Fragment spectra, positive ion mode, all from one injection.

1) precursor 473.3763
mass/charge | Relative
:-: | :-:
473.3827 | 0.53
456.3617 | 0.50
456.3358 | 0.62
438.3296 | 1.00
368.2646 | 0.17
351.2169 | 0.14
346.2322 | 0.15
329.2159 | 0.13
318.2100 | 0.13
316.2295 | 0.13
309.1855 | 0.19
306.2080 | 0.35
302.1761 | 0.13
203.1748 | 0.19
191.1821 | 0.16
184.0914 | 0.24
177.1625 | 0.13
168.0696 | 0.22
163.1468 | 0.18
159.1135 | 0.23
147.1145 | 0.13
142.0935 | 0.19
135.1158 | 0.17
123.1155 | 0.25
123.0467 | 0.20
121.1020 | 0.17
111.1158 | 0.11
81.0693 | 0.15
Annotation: Small ions: 121.1020 C9H13+, 111.1158 C8H15+. Formula: undetermined. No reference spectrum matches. Observed at 536 s.

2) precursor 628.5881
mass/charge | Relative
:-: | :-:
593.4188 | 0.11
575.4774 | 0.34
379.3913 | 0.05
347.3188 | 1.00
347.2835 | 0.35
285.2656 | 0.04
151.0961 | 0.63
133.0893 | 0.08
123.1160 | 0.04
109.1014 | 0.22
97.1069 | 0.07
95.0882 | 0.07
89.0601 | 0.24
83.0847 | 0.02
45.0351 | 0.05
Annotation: Ion formula probably C38H78NO5+. Observed at 534 s.

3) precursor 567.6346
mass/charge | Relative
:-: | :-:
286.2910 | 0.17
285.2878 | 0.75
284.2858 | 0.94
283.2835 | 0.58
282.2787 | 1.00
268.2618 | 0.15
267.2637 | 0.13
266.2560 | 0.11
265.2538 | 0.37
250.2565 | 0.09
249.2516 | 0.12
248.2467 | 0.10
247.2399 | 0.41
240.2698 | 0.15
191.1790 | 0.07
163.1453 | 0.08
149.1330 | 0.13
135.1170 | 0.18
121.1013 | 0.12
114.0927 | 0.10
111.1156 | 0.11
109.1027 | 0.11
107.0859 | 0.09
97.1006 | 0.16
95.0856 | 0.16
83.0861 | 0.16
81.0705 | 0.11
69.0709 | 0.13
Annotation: Small ions: 149.1330 C11H17+, 135.1170 C10H15+, 121.1013 C9H13+, 111.1156 C8H15+, 107.0859 C8H11+, 97.1006 C7H13+, 95.0856 C7H11+, 83.0861 C6H11+, 81.0705 C6H9+, 69.0709 C5H9+. Formula: undetermined. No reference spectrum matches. Observed at 528 s.

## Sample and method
Source given for the study: unidentified soil organisms
MS platform: TripleTOF 5600
Run details: material: soil; method: positive mode, TripleTOF 5600
Title: Nitrogen deposition soil samples
Accession: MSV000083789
